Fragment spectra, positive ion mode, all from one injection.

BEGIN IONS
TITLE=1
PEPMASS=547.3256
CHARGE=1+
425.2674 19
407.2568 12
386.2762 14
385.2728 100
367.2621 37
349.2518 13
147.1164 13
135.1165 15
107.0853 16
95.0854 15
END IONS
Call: Likely formula C31H46O8 ([M+H]+, ion C31H47O8+). Observed at 295 s.
Peaks: 95.0854 = C7H11+ | 107.0853 = C8H11+ | 135.1165 = C10H15+ | 147.1164 = C11H15+ | 349.2518 = C25H33O+ | 367.2621 = C25H35O2+ | 385.2728 = C25H37O3+ | 425.2674 = C27H37O4+

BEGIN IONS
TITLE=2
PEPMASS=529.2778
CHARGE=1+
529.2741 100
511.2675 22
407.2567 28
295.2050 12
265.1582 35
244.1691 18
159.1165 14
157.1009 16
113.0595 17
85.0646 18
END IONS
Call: Formula candidates: C25H42ClN4O6+ 0.14; C29H38N4NaO4+ 0.14. Losses from the precursor: H2O to 511.2675. Small ions: 159.1165 C12H15+, 157.1009 C12H13+, 113.0595 C6H9O2+, 85.0646 C5H9O+. Observed at 296 s.

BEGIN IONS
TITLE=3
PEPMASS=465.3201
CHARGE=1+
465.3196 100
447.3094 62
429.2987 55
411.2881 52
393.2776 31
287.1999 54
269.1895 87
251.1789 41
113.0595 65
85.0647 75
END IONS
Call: Likely formula C27H44O6 ([M+H]+, ion C27H45O6+). Observed at 297 s.
Peaks: 85.0647 = C5H9O+ | 113.0595 = C6H9O2+ | 251.1789 = C19H23+ | 287.1999 = C19H27O2+ | 393.2776 = C27H37O2+ (H8O4 lost) | 411.2881 = C27H39O3+ (3 H2O lost) | 429.2987 = C27H41O4+ (2 H2O lost) | 447.3094 = C27H43O5+ (H2O lost) | 465.3196 = precursor

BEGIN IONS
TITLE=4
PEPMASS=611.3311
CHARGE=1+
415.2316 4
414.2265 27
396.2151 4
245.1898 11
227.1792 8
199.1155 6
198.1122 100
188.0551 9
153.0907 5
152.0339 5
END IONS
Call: Ion formula probably C34H47N2O8+. Observed at 298 s.
Peaks: 152.0339 = C7H6NO3+ | 153.0907 = C9H13O2+ | 188.0551 = C7H10NO5+ | 198.1122 = C10H16NO3+ | 227.1792 = C17H23+ | 245.1898 = C17H25O+ | 396.2151 = C24H30NO4+ | 414.2265 = C24H32NO5+

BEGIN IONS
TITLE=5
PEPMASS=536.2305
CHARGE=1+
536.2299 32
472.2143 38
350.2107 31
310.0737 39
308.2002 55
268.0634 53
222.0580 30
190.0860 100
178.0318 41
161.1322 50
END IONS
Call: Ion formula probably C27H38NO8S+. Observed at 298 s.
Peaks: 161.1322 = C12H17+ | 178.0318 = C9H8NOS+ | 190.0860 = C11H12NO2+ | 222.0580 = C11H12NO2S+ | 268.0634 = C12H14NO4S+ | 308.2002 = C21H26NO+ | 310.0737 = C14H16NO5S+ | 350.2107 = C23H28NO2+ | 472.2143 = C26H34NO5S+ (CH2O2 + H2O lost) | 536.2299 = precursor

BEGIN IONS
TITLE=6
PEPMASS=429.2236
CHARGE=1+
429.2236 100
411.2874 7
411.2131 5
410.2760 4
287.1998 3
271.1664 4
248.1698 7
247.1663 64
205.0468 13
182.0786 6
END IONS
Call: Ion formula probably C23H34NaO6+. Observed at 298 s.
Peaks: 205.0468 = C9H10NaO4+ | 247.1663 = C14H24NaO2+ | 271.1664 = C16H24NaO2+ | 287.1998 = C19H27O2+ | 411.2131 = C23H32NaO5+ (H2O lost) | 429.2236 = precursor

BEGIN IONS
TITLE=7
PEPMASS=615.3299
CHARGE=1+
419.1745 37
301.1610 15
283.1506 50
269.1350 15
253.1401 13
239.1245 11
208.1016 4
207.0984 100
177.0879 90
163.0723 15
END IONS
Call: Unassigned. Observed at 299 s.

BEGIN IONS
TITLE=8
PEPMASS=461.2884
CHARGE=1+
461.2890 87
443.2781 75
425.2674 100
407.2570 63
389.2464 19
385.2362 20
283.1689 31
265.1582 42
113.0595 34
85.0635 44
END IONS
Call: Likely formula C27H40O6 ([M+H]+, ion C27H41O6+). Observed at 300 s.
Peaks: 113.0595 = C6H9O2+ | 283.1689 = C19H23O2+ | 385.2362 = C24H33O4+ (C3H8O2 lost) | 389.2464 = C27H33O2+ (H8O4 lost) | 407.2570 = C27H35O3+ (3 H2O lost) | 425.2674 = C27H37O4+ (2 H2O lost) | 443.2781 = C27H39O5+ (H2O lost) | 461.2890 = precursor

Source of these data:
Source: Alternaria
Acquired on: Q Exactive
Study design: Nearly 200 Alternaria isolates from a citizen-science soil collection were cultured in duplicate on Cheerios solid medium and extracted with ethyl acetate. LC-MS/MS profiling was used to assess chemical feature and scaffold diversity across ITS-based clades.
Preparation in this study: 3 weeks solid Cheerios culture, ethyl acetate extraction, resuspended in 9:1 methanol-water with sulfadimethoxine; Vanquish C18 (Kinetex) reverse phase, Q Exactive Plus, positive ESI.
Sample metadata: time: 3 weeks; method: C18 reverse phase, positive ESI, Q Exactive; extract: ethyl acetate; material: fungal culture extract
Project: Chemical and Genetic Fungal Diversity
Keywords: LCMS, ALTERNARIA
Accession: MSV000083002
